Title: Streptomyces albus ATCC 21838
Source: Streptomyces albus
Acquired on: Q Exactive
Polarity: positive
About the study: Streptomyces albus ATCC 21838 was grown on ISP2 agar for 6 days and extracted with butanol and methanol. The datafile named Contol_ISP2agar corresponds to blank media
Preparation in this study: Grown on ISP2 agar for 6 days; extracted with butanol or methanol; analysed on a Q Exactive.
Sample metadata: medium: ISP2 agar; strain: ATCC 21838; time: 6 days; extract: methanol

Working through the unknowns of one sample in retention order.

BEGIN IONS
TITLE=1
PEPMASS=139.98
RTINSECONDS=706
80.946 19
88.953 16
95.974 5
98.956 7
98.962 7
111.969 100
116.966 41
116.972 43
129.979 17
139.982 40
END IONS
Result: Reads as inorganic or metal-containing ion. (p = 0.80)

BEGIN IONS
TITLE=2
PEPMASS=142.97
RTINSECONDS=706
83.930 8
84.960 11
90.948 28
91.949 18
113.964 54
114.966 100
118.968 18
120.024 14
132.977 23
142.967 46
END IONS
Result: Reads as inorganic or metal-containing ion. (p = 0.65)

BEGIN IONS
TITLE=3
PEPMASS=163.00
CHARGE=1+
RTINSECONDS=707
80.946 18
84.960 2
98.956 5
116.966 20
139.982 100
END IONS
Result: Reads as inorganic or metal-containing ion. (p = 0.80)

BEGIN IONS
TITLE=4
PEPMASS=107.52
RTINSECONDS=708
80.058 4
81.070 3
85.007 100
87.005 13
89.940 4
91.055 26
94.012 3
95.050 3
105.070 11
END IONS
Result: Formula: undetermined. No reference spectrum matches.

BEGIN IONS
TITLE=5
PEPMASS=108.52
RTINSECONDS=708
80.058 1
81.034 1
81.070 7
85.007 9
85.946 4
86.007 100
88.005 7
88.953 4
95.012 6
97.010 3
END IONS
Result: Formula: undetermined. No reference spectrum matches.

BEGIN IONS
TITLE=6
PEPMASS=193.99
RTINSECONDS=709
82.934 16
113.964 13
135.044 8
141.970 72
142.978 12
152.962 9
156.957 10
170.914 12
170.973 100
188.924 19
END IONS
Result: Reads as inorganic or metal-containing ion. (p = 0.80)

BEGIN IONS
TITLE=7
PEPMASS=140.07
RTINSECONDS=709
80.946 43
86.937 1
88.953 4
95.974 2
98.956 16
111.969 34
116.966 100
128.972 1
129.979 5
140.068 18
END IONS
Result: Reads as inorganic or metal-containing ion. (p = 0.80)

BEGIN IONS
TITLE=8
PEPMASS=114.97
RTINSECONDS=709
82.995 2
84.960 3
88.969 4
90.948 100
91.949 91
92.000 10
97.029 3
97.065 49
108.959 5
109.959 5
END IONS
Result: Reads as inorganic or metal-containing ion. (p = 0.80)

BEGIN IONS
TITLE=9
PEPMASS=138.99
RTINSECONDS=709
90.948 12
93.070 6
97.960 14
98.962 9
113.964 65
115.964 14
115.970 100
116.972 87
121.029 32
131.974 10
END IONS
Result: Reads as inorganic or metal-containing ion. (p = 0.80)

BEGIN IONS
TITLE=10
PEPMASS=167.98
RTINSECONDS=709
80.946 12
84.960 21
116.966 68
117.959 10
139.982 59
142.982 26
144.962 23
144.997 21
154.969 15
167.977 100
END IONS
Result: Reads as inorganic or metal-containing ion. (p = 0.80)

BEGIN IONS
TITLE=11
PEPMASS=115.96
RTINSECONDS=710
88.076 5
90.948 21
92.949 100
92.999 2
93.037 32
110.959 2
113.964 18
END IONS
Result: Reads as inorganic or metal-containing ion. (p = 0.80)

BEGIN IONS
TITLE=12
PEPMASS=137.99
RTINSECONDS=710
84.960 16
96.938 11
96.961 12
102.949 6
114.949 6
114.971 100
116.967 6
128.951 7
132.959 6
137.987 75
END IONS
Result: Reads as inorganic or metal-containing ion. (p = 0.80)

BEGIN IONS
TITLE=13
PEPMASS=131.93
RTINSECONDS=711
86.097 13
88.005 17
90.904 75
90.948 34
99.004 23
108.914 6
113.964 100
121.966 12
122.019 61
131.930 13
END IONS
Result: Probably not a sample metabolite as such: iron adduct ion, FeC2H3NCl+. (p = 0.97)

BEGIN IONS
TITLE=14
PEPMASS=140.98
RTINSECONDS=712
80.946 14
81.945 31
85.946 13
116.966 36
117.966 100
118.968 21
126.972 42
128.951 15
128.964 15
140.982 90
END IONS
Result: Reads as inorganic or metal-containing ion. (p = 0.80)

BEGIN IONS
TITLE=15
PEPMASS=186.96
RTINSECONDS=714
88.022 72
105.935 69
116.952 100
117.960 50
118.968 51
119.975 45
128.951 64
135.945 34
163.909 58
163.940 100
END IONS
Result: Reads as inorganic or metal-containing ion. (p = 0.80)
